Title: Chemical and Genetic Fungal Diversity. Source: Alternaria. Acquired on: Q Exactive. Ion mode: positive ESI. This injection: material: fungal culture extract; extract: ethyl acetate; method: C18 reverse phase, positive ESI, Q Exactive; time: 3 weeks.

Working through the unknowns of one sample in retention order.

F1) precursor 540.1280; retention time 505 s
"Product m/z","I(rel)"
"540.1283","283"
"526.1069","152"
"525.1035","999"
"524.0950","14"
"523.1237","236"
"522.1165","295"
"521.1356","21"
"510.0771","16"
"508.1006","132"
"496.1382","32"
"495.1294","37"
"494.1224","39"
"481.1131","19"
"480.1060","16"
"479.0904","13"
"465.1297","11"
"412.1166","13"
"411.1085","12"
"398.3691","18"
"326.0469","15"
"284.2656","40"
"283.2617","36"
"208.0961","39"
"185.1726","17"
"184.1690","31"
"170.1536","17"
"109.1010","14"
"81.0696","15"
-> [M+H]+ of C30H21NO9; a weak lead is Fredericamycin A, CC=CC=Cc1cc2cc3c(c(O)c2c(=O)[nH]1)C1(CC3)C(O)=c2c(=O)c3c(=O)cc(OC)c(=O)c=3c(=O)c2=C1O or something close to it. Class: Isoquinolines and derivatives.
Candidates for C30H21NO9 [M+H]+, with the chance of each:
Fredericamycin A, CC=CC=Cc1cc2cc3c(c(O)c2c(=O)[nH]1)C1(CC3)C(O)=c2c(=O)c3c(=O)cc(OC)c(=O)c=3c(=O)c2=C1O, p=0.30
CC=CC=Cc1cc2cc3c(c(O)c2c(=O)[nH]1)CC1(C3)C(O)=c2c(=O)c3c(=O)cc(OC)c(=O)c=3c(=O)c2=C1O, p=0.06
none of these, p=0.64

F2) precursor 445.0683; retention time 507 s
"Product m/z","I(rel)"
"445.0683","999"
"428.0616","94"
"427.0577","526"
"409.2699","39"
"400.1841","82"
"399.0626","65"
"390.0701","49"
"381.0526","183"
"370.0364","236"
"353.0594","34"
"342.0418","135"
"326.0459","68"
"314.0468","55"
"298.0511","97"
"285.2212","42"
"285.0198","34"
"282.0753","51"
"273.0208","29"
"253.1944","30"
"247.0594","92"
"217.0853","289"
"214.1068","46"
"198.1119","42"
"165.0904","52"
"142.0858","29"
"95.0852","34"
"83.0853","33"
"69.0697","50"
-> Tentative composition C20H17N2O8S+.

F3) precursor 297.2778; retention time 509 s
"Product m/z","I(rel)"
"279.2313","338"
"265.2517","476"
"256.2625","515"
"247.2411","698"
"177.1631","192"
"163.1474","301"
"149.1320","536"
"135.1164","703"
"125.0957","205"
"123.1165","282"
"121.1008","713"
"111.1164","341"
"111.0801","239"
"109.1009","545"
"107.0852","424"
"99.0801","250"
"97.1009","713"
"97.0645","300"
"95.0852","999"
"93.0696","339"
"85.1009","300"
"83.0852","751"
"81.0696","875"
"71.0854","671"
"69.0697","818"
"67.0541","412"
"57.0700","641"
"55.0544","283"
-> Tentatively the lipid FA 18:1 methyl ester (C19H36O2, [M+H]+).

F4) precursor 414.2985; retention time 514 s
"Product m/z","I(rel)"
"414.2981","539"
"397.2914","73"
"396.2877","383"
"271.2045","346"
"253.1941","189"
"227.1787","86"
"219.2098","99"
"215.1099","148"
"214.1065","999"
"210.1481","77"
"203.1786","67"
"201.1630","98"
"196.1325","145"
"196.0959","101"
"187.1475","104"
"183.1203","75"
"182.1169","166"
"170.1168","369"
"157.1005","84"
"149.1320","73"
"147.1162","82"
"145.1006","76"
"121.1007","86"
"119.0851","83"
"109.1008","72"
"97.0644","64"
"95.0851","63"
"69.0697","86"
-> Ion C26H40NO3+, likely [M+H]+ of C26H39NO3; structure open.
Candidates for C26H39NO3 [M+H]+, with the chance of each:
CC=C(C)C1C=CC2CC(C)CC(C)C2C1C(O)=C1C(=O)C(C(C)CC)N(C)C1=O, p=0.28
Trichobotrysin E, CC=C(C)C1C(C)=CC2CCCC(C)C2C1C(O)=C1C(=O)C(C(C)CC)N(C)C1=O, p=0.17
none of these, p=0.55

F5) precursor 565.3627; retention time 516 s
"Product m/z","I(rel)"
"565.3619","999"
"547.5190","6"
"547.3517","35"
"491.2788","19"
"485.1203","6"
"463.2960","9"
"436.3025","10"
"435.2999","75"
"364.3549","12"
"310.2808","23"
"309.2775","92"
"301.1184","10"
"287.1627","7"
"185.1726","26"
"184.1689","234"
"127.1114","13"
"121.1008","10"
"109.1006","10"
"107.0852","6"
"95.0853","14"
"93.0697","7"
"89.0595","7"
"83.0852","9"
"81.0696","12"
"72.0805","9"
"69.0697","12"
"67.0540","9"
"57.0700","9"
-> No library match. Ranked ion formulas (unconfirmed): C34H49N2O5+ (83% of fragment height). Losses from the precursor: H2O to 547.3517. Small ions: 127.1114 C8H15O+, 95.0853 C7H11+, 81.0696 C6H9+, 69.0697 C5H9+.

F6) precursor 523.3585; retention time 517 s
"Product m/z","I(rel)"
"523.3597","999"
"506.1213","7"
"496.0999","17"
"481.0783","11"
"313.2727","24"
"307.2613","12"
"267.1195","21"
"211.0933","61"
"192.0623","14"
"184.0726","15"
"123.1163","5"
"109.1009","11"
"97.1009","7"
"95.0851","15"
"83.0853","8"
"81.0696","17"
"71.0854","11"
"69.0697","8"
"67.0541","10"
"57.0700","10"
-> Tentative composition C28H52NaO7+.

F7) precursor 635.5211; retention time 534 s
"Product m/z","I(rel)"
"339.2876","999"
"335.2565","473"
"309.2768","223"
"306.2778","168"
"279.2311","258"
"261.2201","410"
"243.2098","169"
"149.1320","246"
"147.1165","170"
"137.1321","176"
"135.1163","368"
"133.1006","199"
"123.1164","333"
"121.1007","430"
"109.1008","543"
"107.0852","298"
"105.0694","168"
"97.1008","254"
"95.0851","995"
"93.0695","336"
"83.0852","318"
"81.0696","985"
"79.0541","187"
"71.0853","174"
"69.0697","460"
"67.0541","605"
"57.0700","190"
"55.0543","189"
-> Tentative composition C39H71O6+.

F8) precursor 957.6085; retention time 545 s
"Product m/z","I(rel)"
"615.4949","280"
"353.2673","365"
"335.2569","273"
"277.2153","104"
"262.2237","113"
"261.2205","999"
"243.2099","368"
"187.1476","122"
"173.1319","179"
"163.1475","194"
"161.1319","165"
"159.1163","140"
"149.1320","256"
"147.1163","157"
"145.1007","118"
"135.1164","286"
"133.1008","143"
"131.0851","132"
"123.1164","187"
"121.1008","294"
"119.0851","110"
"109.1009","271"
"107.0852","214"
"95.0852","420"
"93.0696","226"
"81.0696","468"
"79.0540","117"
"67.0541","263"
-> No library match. No formula scored well. Small ions: 135.1164 C10H15+, 121.1008 C9H13+, 109.1009 C8H13+, 95.0852 C7H11+, 81.0696 C6H9+.

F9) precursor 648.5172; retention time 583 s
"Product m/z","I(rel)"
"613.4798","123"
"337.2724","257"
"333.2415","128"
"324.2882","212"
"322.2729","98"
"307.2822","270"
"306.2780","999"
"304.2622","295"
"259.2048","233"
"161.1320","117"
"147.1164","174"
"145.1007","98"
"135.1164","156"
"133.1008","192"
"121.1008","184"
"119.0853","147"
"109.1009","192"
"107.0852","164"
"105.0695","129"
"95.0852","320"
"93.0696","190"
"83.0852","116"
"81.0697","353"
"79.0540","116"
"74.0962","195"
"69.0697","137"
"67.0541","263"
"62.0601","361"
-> Tentative composition C39H70NO6+.

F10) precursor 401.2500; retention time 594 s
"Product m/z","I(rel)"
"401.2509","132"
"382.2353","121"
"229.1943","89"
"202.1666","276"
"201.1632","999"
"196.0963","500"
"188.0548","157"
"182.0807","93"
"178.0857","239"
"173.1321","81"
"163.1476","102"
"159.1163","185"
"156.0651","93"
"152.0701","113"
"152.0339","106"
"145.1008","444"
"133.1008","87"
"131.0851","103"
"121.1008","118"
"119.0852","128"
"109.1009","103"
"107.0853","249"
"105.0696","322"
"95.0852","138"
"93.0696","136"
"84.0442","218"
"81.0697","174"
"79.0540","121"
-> Tentative composition C24H34NO4+. What was isolated is the M+1 isotope of that ion.

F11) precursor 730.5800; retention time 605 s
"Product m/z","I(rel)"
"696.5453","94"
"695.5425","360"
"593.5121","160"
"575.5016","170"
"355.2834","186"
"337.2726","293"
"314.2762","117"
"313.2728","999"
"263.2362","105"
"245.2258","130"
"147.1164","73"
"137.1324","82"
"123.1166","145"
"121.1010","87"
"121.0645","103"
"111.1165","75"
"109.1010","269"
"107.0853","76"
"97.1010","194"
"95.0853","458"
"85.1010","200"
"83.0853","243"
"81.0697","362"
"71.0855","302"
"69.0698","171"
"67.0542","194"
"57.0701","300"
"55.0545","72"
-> Tentative composition C41H80NO9+.

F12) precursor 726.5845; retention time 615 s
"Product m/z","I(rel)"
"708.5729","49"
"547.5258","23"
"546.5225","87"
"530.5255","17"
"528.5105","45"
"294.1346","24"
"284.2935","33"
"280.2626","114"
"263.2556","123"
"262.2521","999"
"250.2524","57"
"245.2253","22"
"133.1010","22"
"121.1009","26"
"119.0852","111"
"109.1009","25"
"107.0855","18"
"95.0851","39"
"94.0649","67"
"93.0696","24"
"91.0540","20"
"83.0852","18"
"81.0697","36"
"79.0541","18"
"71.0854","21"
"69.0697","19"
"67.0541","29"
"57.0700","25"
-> Tentatively the lipid HexCer 36:2;O2 (C42H79NO8, [M+H]+).

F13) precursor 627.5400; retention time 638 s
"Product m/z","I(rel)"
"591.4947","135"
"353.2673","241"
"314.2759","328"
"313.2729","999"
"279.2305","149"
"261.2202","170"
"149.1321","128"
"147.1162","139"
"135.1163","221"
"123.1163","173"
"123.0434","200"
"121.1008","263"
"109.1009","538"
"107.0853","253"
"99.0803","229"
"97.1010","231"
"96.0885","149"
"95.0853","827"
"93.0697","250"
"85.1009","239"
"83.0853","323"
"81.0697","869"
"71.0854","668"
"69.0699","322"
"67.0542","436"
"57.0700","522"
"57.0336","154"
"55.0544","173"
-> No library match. Ranked ion formulas (unconfirmed): C35H71N4O5+ (95% of fragment height). Small ions: 109.1009 C8H13+, 95.0853 C7H11+, 81.0697 C6H9+, 71.0854 C5H11+, 57.0700 C4H9+.

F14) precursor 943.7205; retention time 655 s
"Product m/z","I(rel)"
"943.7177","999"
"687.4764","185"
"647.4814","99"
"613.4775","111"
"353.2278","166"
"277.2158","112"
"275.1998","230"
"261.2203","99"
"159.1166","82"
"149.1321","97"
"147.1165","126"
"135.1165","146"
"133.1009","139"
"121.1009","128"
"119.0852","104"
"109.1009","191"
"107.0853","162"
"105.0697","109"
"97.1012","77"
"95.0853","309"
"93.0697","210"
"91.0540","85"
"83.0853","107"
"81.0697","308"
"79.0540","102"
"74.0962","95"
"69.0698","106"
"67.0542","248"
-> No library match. No formula scored well. Small ions: 109.1009 C8H13+, 95.0853 C7H11+, 93.0697 C7H9+, 81.0697 C6H9+, 67.0542 C5H7+.

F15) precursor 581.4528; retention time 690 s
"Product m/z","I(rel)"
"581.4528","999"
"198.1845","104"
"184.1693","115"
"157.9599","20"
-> Tentative composition C36H62NaO4+. This scan alone may not settle the call.

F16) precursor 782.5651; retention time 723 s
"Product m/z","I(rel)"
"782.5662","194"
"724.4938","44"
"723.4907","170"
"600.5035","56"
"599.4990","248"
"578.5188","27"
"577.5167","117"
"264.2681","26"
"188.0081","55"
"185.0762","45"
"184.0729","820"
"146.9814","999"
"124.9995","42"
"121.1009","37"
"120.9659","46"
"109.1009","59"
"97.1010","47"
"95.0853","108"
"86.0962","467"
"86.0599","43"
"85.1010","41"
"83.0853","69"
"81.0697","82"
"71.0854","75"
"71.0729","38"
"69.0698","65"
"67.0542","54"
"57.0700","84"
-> Ion C42H82NNaO8P+, likely [M+Na]+ of C42H82NO8P; structure open. Class: Glycerophospholipids.

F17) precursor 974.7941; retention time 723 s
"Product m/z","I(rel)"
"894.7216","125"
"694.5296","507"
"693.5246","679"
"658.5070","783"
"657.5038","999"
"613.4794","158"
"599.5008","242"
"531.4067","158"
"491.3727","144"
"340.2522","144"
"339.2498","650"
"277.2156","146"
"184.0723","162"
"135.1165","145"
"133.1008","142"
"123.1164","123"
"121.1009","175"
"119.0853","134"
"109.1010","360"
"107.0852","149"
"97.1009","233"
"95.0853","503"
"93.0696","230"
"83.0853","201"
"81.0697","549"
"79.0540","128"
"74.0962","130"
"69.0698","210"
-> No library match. No formula scored well. Small ions: 109.1010 C8H13+, 97.1009 C7H13+, 95.0853 C7H11+, 93.0696 C7H9+, 81.0697 C6H9+.

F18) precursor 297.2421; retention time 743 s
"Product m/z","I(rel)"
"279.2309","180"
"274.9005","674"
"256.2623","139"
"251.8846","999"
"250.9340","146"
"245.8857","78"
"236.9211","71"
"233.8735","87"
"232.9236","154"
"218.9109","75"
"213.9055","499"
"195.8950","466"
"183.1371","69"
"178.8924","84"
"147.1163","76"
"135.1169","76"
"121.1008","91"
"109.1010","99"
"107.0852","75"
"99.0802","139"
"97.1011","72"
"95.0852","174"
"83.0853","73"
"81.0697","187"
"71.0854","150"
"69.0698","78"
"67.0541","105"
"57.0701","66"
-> Ion formula C18H33O3+; adduct and structure open. Some main peaks are unassigned, so the spectrum may be mixed.
